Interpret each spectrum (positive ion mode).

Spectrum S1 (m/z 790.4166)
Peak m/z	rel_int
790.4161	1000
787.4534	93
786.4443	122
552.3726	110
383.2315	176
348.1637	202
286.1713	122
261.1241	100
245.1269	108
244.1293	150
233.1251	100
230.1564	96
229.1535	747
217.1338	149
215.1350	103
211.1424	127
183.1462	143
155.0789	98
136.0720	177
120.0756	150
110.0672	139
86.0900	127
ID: Fragments: 229.1535 C11H21N2O3+, 136.0720 C3H10N3O3+. [M+H]+ of C41H55N7O9; a weak lead is CCC(C)C(NC(=O)C1CCCN1C(=O)CNC(=O)C1CCCN1C(=O)C(Cc1ccccc1)NC(=O)C1CCCN1C(=O)C(N)Cc1ccc(O)cc1)C(=O)O or something close to it. tR 166 s.
Possible structures for C41H55N7O9 [M+H]+ (probability): CCC(C)C(NC(=O)C1CCCN1C(=O)CNC(=O)C1CCCN1C(=O)C(Cc1ccccc1)NC(=O)C1CCCN1C(=O)C(N)Cc1ccc(O)cc1)C(=O)O 0.66; other 0.34

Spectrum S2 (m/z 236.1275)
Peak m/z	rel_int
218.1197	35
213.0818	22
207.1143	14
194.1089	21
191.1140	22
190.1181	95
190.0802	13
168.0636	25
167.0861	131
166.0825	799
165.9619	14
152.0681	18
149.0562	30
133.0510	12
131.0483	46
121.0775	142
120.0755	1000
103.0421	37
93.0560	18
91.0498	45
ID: The ion is C13H18NO3+. A better scan would help confirm this. Much of the strong signal is not assigned to this ion. tR 171 s.

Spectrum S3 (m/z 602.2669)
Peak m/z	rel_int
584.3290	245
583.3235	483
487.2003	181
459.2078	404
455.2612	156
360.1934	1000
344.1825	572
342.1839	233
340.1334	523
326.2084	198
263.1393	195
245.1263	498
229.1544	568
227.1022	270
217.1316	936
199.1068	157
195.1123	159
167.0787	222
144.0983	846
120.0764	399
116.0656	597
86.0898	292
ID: C29H40N5O7S+; most likely C29H39N5O7S as [M+H]+. No structure assigned. Class: Polypeptides. A better scan would help confirm this. tR 171 s.
Possible structures for C29H39N5O7S [M+H]+ (probability): CSCCC(NC(=O)C1CCC(=O)N1)C(=O)N1CCCC1C(=O)NC(Cc1ccccc1)C(=O)N1CCCC1C(=O)O (in silico) 0.17; other 0.83

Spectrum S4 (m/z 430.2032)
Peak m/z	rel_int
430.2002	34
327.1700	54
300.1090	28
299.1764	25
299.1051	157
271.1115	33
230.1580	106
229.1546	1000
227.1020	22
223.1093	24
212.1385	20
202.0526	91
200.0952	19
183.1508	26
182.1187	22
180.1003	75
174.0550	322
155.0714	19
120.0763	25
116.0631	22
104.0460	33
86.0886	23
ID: C19H32N3O6S+; most likely C19H31N3O6S as [M+H]+. No structure assigned. Class: Carboxylic acids and derivatives. tR 175 s.

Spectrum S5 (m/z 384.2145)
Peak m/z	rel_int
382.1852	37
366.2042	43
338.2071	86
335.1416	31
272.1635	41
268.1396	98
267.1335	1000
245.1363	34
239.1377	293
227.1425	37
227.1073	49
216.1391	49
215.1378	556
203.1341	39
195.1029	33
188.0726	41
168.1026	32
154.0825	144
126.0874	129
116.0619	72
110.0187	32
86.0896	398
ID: C18H30N3O6+; most likely C18H29N3O6 as [M+H]+. No structure assigned. tR 175 s.

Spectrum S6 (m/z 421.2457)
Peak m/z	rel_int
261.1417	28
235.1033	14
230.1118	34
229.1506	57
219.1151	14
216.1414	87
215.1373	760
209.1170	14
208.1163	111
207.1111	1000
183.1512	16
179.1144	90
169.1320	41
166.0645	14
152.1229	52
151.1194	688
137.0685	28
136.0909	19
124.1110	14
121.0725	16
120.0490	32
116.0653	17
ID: C21H33N4O5+; most likely C21H32N4O5 as [M+H]+. No structure assigned. Class: Carboxylic acids and derivatives. tR 176 s.

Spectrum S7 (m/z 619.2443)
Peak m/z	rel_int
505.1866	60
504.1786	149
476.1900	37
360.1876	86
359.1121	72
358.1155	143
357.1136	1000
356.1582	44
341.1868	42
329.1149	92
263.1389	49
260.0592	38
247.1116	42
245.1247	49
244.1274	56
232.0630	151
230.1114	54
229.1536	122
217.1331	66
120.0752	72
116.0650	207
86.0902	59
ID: Peaks explained: 357.1136 C20H21O4S+, 232.0630 C9H14NO4S+. Ion formula probably C29H39N4O9S+. tR 177 s.

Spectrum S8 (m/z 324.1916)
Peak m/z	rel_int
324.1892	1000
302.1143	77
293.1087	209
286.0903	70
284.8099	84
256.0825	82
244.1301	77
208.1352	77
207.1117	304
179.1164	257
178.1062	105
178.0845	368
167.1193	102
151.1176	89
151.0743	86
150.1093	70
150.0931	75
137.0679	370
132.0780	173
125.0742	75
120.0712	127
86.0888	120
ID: C16H26N3O4+; most likely C16H25N3O4 as [M+H]+. No structure assigned. Class: Carboxylic acids and derivatives. A better scan would help confirm this. tR 179 s.

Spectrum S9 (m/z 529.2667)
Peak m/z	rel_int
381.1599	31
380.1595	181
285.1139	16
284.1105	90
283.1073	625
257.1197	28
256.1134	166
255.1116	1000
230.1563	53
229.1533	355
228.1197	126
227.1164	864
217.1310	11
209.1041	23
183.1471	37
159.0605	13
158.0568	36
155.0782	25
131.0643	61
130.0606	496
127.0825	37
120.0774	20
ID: Ion formula probably C27H37N4O7+. Another ion of the same compound would help confirm this. tR 180 s.

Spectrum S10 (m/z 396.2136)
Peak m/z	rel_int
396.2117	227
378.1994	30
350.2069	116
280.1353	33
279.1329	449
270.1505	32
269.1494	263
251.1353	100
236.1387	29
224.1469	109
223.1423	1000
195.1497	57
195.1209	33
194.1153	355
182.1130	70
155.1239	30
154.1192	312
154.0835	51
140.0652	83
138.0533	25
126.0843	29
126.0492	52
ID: Peaks explained: 279.1329 C14H19N2O4+, 269.1494 C13H21N2O4+, 223.1423 C12H19N2O2+. C19H30N3O6+; most likely C19H29N3O6 as [M+H]+. No structure assigned. Class: Carboxylic acids and derivatives. tR 180 s.

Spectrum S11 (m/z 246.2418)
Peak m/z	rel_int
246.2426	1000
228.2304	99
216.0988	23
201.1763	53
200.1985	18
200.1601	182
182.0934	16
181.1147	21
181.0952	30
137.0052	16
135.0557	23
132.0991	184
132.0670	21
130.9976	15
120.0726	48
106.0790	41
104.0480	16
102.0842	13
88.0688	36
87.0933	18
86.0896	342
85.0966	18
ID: Ion formula probably C14H32NO2+. A better scan would help confirm this. tR 180 s.

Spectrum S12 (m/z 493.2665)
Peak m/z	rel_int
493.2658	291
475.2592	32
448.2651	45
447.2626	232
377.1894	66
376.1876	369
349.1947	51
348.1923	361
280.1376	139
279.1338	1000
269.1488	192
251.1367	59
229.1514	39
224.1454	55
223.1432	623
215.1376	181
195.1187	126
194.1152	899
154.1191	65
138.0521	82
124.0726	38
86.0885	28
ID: C24H37N4O7+; most likely C24H36N4O7 as [M+H]+. No structure assigned. tR 183 s.

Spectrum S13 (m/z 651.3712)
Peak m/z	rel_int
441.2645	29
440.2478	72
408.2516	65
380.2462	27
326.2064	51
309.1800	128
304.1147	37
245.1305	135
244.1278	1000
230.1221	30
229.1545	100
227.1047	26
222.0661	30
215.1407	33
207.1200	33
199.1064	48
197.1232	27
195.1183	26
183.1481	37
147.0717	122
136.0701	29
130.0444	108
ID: C31H51N6O9+; most likely C31H50N6O9 as [M+H]+. No structure assigned. tR 183 s.

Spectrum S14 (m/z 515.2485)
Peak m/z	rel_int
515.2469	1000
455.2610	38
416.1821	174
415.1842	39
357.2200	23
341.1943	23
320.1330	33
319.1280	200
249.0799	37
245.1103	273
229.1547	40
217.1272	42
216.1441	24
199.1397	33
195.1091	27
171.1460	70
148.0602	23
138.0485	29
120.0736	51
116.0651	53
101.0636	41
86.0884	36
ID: C24H36N4NaO7+; most likely C24H36N4O7 as [M+Na]+. No structure assigned. Another ion of the same compound would help confirm this. tR 183 s.

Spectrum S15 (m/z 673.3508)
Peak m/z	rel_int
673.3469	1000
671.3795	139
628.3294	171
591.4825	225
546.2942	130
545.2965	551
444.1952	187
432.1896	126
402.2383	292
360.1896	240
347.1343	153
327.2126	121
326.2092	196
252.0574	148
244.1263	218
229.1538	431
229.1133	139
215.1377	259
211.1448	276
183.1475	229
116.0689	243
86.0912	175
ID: C31H50N6NaO9+; most likely C31H50N6O9 as [M+Na]+. No structure assigned. Another ion of the same compound would help confirm this. tR 183 s.

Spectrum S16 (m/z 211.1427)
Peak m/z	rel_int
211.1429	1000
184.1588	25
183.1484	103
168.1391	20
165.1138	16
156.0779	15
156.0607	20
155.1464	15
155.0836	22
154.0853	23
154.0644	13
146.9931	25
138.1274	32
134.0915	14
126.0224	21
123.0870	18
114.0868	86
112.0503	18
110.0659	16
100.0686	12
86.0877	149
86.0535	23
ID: The ion is C11H19N2O2+. A better scan would help confirm this. tR 185 s.

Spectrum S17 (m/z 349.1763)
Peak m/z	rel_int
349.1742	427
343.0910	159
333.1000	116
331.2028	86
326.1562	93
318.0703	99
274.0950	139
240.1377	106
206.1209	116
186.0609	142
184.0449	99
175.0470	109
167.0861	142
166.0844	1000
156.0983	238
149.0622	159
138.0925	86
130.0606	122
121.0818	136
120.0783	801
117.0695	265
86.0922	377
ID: Peaks explained: 240.1377 C16H18NO+, 117.0695 C9H9+. C18H25N2O5+; most likely C18H24N2O5 as [M+H]+. No structure assigned. Class: Carboxylic acids and derivatives. tR 186 s.

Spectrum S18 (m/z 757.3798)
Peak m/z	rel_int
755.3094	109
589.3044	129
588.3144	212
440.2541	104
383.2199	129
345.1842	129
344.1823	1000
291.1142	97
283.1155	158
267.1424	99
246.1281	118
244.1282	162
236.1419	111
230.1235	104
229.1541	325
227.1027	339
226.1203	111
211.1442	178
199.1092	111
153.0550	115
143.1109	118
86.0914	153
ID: Ion formula probably C37H53N6O11+. A better scan would help confirm this. tR 187 s.

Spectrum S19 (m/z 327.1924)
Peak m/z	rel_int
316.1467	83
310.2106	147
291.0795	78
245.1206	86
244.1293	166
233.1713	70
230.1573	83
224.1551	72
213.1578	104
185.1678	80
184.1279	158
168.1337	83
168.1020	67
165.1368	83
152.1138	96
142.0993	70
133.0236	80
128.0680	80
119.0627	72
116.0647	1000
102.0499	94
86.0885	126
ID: Ion formula probably C16H27N2O5+. A better scan would help confirm this. Much of the strong signal is not assigned to this ion. tR 187 s.

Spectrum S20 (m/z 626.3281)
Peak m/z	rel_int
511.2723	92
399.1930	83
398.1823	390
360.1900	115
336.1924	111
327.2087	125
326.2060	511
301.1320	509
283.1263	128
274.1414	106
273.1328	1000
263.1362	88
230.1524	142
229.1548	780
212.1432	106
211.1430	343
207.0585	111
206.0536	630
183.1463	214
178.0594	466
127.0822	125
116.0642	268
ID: C31H44N7O7+; most likely C31H43N7O7 as [M+H]+. No structure assigned. Class: Carboxylic acids and derivatives. tR 188 s.

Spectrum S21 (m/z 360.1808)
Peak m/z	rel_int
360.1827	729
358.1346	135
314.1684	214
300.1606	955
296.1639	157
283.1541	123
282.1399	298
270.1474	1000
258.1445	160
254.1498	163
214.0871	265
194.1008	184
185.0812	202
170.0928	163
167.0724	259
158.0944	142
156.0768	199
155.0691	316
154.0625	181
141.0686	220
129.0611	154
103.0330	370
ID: C20H26NO5+; most likely C20H25NO5 as [M+H]+. No structure assigned. tR 190 s.

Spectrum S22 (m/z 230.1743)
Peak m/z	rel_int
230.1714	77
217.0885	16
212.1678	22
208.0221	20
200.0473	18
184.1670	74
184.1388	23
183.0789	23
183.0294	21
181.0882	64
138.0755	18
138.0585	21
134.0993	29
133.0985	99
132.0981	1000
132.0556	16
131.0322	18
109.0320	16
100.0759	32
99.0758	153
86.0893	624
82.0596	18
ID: The ion is C12H24NO3+. A better scan would help confirm this. Much of the strong signal is not assigned to this ion. tR 191 s.

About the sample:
Study organism: Homo sapiens
Instrument: maXis
Material: culture supernatant
Method: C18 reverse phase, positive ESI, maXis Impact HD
Strain: Corynebacterium sp. HFH0082
Extract: SPE, 100% methanol elution
Setting: aerobic
Medium: tryptic soy broth
Title: HMP cultures full set
Keywords: bacteria, cultures, gut
MassIVE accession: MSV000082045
